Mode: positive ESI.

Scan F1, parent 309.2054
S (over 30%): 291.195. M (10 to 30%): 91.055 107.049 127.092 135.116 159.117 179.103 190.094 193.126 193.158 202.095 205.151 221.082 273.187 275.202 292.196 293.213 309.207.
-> Best ion formula, uncertain: C18H29O4+. tR 5.4 min.

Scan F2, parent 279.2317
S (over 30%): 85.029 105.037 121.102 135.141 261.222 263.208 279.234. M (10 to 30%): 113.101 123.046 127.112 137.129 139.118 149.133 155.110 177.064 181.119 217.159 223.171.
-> Composition C18H31O2+; not identified further. tR 5.5 min.

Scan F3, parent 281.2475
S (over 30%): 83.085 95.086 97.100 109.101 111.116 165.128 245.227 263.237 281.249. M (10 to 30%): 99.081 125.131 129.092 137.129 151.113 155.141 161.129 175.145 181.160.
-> Likely the lipid FA 18:2 (C18H32O2, [M+H]+). tR 5.6 min.
Peaks: m/z 281.249 precursor; m/z 263.237 C18H31O+ loss of H2O; m/z 245.227 C18H29+ loss of 2 H2O; m/z 181.160 C12H21O+; m/z 165.128 C11H17O+; m/z 151.113 C10H15O+; m/z 129.092 C7H13O2+; m/z 111.116 C8H15+; m/z 109.101 C8H13+; m/z 99.081 C6H11O+; m/z 97.100 C7H13+; m/z 95.086 C7H11+; m/z 83.085 C6H11+

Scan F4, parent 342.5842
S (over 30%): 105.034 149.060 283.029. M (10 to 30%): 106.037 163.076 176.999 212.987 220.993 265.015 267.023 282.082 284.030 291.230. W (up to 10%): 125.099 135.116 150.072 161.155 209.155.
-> Not annotated. tR 5.7 min.

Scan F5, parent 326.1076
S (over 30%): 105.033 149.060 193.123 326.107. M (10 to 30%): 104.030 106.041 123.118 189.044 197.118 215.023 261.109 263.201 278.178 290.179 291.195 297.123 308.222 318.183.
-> Small ions: 123.118 C9H15+. Ranked ion formulas (unconfirmed): C15H20NO5S+ 0.12. tR 5.7 min.

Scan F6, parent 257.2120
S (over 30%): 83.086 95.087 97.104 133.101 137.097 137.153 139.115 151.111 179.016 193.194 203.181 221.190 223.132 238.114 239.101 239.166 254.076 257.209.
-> Best ion formula, uncertain: C15H29O3+. Much of the strong signal is not assigned to this ion. tR 5.7 min.

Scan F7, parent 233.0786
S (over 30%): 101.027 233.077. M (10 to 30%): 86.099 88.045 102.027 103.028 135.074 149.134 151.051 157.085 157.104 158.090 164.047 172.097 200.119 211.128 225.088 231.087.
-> Best ion formula, uncertain: C11H14NaO4+. This ion alone may not settle the call. Much of the strong signal is not assigned to this ion. tR 5.8 min.

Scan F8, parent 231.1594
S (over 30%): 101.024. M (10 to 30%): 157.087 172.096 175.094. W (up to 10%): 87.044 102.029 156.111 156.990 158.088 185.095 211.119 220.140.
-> Likely formula C12H22O4 ([M+H]+, ion C12H23O4+). A better scan would help confirm this. tR 5.8 min.
Peaks: m/z 157.087 C8H13O3+ loss of C4H10O; m/z 101.024 C4H5O3+; m/z 87.044 C4H7O2+
Ranked candidates for C12H22O4 [M+H]+: 0.40 Dibutyl succinate, CCCCOC(=O)CCC(=O)OCCCC; 0.03 4-octoxy-4-oxobutanoic acid, CCCCCCCCOC(=O)CCC(=O)O; 0.57 none of these

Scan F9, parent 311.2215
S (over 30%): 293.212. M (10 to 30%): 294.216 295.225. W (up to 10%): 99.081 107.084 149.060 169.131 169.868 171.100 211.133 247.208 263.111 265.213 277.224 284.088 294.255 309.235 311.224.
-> Likely formula C18H30O4 ([M+H]+, ion C18H31O4+). tR 5.8 min.
Peaks: m/z 311.224 precursor; m/z 293.212 C18H29O3+ loss of H2O; m/z 247.208 C17H27O+ loss of CH2O2 + H2O; m/z 211.133 C12H19O3+; m/z 171.100 C9H15O3+; m/z 149.060 C9H9O2+; m/z 99.081 C6H11O+

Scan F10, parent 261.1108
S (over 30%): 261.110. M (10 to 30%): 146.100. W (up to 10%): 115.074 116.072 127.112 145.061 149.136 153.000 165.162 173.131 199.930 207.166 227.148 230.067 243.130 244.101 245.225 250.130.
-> Composition C13H18NaO4+; not identified further. This ion alone may not settle the call. tR 5.8 min.

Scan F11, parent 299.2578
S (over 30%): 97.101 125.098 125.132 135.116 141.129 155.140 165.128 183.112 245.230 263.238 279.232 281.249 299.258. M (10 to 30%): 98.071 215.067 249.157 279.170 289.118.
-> Composition C18H35O3+; not identified further. Much of the strong signal is not assigned to this ion. tR 5.8 min.

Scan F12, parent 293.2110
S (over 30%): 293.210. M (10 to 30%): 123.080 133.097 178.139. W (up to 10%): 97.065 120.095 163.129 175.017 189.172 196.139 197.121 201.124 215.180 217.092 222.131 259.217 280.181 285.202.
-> Best ion formula, uncertain: C18H29O3+. A better scan would help confirm this. tR 5.8 min.

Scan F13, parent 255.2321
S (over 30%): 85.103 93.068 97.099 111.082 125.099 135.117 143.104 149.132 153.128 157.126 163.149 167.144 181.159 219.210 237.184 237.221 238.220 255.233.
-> Composition C16H31O2+; not identified further. Much of the strong signal is not assigned to this ion. tR 5.8 min.

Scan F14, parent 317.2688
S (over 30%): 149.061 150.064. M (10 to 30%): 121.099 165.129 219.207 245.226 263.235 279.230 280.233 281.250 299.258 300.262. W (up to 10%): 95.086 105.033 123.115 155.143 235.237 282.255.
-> Likely formula C18H36O4 ([M+H]+, ion C18H37O4+). tR 5.8 min.

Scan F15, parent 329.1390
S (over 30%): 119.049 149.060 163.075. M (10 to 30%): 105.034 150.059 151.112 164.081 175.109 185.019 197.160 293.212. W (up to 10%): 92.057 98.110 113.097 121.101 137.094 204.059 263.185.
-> Best ion formula, uncertain: C19H21O5+. tR 5.9 min.
Peaks: m/z 163.075 C10H11O2+; m/z 151.112 C10H15O+; m/z 149.060 C9H9O2+; m/z 121.101 C9H13+; m/z 119.049 C8H7O+; m/z 113.097 C7H13O+; m/z 105.034 C7H5O+
Ranked candidates for C19H22O6 [M+H-H2O]+: 0.20 Hirsutanonol, O=C(CCc1ccc(O)c(O)c1)CC(O)CCc1ccc(O)c(O)c1; 0.80 none of these

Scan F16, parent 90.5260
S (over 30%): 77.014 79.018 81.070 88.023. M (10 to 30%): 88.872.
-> Unassigned. tR 5.9 min.

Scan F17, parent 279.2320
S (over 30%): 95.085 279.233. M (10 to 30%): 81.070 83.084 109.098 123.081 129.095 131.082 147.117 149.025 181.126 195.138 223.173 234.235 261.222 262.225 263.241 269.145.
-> Composition C18H31O2+; not identified further. Much of the strong signal is not assigned to this ion. tR 5.9 min.

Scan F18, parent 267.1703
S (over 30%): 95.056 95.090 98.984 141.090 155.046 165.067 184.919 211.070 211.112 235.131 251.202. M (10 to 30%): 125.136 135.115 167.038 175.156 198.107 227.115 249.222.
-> Best ion formula, uncertain: C12H28O4P+. A better scan would help confirm this. Much of the strong signal is not assigned to this ion. tR 5.9 min.

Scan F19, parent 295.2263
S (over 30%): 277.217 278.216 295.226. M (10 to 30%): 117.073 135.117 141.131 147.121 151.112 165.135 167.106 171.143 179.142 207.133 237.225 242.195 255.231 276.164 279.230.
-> Best ion formula, uncertain: C18H31O3+. tR 6.0 min.

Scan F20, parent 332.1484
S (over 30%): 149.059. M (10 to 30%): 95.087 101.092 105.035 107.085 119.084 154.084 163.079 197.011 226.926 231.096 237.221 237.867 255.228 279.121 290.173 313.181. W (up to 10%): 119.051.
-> Best ion formula, uncertain: C18H22NO5+. A better scan would help confirm this. tR 6.0 min.

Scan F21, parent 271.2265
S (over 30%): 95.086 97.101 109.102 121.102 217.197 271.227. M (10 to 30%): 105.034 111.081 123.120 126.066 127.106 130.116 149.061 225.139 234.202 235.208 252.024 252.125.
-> Best ion formula, uncertain: C16H31O3+. tR 6.0 min.

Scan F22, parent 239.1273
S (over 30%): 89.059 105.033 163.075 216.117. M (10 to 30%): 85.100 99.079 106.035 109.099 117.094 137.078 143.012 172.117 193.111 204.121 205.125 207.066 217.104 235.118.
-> Best ion formula, uncertain: C13H19O4+. A better scan would help confirm this. Much of the strong signal is not assigned to this ion. tR 6.0 min.

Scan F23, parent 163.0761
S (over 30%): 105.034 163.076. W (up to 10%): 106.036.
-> Best ion formula, uncertain: C10H11O2+. A better scan would help confirm this. tR 6.0 min.
Peaks: m/z 163.076 precursor; m/z 105.034 C7H5O+ loss of C3H6O
Ranked candidates for C10H10O2 [M+H]+: 0.39 Allyl benzoate, C=CCOC(=O)c1ccccc1; 0.14 Benzoylacetone, CC(=O)CC(=O)c1ccccc1; 0.47 none of these

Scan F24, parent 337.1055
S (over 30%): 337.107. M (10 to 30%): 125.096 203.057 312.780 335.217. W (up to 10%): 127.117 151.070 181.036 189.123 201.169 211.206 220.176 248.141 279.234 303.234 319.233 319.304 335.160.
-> Best ion formula, uncertain: C18H18NaO5+. This ion alone may not settle the call. tR 6.1 min.

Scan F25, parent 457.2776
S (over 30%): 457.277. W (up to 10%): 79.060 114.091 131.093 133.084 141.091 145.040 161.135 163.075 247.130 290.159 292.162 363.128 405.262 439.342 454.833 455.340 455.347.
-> Best ion formula, uncertain: C22H42NaO8+. This ion alone may not settle the call. tR 6.1 min.

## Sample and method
Organism: Homo sapiens
Instrument: maXis (Bruker Daltonics maXis series)
Preparation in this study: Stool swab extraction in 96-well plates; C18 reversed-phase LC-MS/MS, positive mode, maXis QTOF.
Material: human stool
Study: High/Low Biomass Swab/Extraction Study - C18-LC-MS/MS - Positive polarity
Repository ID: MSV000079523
